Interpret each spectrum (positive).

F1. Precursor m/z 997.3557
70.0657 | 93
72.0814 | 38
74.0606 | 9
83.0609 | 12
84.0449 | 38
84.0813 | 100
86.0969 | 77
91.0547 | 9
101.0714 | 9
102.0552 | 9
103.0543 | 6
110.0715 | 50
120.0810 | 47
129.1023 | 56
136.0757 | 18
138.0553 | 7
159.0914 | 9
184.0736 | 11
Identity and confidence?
Low-mass fragments fit 159.0914 C10H11N2+, 138.0553 C7H8NO2+, 120.0810 C8H10N+, 110.0715 C5H8N3+, 103.0543 C8H7+, 102.0552 C4H8NO2+, 101.0714 C4H9N2O+, 91.0547 C7H7+, 86.0969 C5H12N+, 84.0813 C5H10N+, 84.0449 C4H6NO+, 83.0609 C4H7N2+, 74.0606 C3H8NO+, 72.0814 C4H10N+, 70.0657 C4H8N+. Possible markers: 120.0810 (phenylalanine immonium), 110.0715 (histidine immonium), 84.0813 (lysine or pipecolate immonium). Observed at 5.9 min.

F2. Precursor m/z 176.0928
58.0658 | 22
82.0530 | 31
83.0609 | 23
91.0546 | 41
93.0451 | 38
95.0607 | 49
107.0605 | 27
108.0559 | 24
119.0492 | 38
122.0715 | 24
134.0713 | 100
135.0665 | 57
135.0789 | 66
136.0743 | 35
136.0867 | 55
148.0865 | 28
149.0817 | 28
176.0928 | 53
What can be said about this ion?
Ion formula probably C8H10N5+. Observed at 3.8 min.
Peaks:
  83.0609 C4H7N2+
  93.0451 C5H5N2+
  95.0607 C5H7N2+
  107.0605 C6H7N2+
  108.0559 C5H6N3+
  122.0715 C6H8N3+
  134.0713 C7H8N3+
  135.0665 C6H7N4+
  135.0789 C7H9N3+•
  136.0743 C6H8N4+•
  136.0867 C7H10N3+
  149.0817 C7H9N4+
  176.0928 C8H10N5+ (precursor)

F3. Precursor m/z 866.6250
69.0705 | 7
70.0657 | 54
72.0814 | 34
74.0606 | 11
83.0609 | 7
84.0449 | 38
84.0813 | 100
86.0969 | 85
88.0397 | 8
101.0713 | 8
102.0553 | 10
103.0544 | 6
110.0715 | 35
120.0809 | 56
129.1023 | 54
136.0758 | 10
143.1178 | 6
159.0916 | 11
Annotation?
Low-mass fragments fit 159.0916 C10H11N2+, 120.0809 C8H10N+, 110.0715 C5H8N3+, 103.0544 C8H7+, 102.0553 C4H8NO2+, 101.0713 C4H9N2O+, 88.0397 C3H6NO2+, 86.0969 C5H12N+, 84.0813 C5H10N+, 84.0449 C4H6NO+, 83.0609 C4H7N2+, 74.0606 C3H8NO+, 72.0814 C4H10N+, 70.0657 C4H8N+, 69.0705 C5H9+. Possible markers: 120.0809 (phenylalanine immonium), 110.0715 (histidine immonium), 84.0813 (lysine or pipecolate immonium). Observed at 5.9 min.

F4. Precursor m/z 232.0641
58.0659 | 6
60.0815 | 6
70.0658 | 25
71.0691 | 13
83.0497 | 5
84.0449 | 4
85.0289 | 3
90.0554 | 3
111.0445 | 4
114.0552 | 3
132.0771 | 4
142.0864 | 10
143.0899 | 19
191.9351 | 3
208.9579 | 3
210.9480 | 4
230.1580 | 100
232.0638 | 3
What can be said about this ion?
Low-mass fragments fit 83.0497 C5H7O+, 70.0658 C4H8N+, 60.0815 C3H10N+, 58.0659 C3H8N+. Possible markers: 70.0658 (proline immonium). Observed at 0.4 min.

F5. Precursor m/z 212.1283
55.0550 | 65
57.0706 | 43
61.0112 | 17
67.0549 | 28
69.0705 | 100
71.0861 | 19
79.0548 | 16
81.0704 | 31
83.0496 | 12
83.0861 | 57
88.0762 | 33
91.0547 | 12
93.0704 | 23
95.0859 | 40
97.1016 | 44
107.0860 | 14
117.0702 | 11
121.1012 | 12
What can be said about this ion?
Ion formula probably C11H18NO3+. Observed at 0.2 min.
Peaks:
  55.0550 C4H7+
  57.0706 C4H9+
  67.0549 C5H7+
  69.0705 C5H9+
  71.0861 C5H11+
  79.0548 C6H7+
  81.0704 C6H9+
  83.0496 C5H7O+
  83.0861 C6H11+
  88.0762 C4H10NO+
  91.0547 C7H7+
  93.0704 C7H9+
  95.0859 C7H11+
  97.1016 C7H13+
  107.0860 C8H11+
  117.0702 C9H9+
  121.1012 C9H13+

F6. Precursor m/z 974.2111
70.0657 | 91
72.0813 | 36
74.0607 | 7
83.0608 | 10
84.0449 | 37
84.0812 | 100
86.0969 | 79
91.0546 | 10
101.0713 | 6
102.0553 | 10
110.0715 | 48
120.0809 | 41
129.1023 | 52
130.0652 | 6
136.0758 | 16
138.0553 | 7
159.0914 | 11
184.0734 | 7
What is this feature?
Low-mass fragments fit 159.0914 C10H11N2+, 138.0553 C7H8NO2+, 130.0652 C9H8N+, 120.0809 C8H10N+, 110.0715 C5H8N3+, 102.0553 C4H8NO2+, 101.0713 C4H9N2O+, 91.0546 C7H7+, 86.0969 C5H12N+, 84.0812 C5H10N+, 84.0449 C4H6NO+, 83.0608 C4H7N2+, 74.0607 C3H8NO+, 72.0813 C4H10N+, 70.0657 C4H8N+. Possible markers: 120.0809 (phenylalanine immonium), 110.0715 (histidine immonium), 84.0812 (lysine or pipecolate immonium). Observed at 5.9 min.

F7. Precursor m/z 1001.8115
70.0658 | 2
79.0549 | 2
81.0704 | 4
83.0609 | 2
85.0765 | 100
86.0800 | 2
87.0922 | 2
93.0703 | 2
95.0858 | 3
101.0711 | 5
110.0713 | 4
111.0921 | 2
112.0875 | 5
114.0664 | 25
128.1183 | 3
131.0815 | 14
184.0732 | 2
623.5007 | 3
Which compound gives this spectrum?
Low-mass fragments fit 131.0815 C5H11N2O2+, 114.0664 C4H8N3O+, 85.0765 C4H9N2+. Observed at 5.3 min.

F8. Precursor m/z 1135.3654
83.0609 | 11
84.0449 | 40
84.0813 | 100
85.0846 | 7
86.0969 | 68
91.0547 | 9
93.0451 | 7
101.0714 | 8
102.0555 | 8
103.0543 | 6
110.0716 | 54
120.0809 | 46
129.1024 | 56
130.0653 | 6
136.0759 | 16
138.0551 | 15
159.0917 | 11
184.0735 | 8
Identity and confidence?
Low-mass fragments fit 159.0917 C10H11N2+, 130.0653 C9H8N+, 120.0809 C8H10N+, 110.0716 C5H8N3+, 103.0543 C8H7+, 102.0555 C4H8NO2+, 101.0714 C4H9N2O+, 93.0451 C5H5N2+, 91.0547 C7H7+, 86.0969 C5H12N+, 84.0813 C5H10N+, 84.0449 C4H6NO+, 83.0609 C4H7N2+. Possible markers: 120.0809 (phenylalanine immonium), 110.0716 (histidine immonium), 84.0813 (lysine or pipecolate immonium). Observed at 5.9 min.

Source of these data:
Instrument: Q Exactive
Study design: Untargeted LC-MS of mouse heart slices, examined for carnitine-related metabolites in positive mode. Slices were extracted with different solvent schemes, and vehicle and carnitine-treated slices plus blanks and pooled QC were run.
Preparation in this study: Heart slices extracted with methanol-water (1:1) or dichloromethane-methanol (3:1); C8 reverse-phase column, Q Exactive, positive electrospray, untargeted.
Run type: pooled QC
Method: C8 column, positive mode, Q Exactive
Study: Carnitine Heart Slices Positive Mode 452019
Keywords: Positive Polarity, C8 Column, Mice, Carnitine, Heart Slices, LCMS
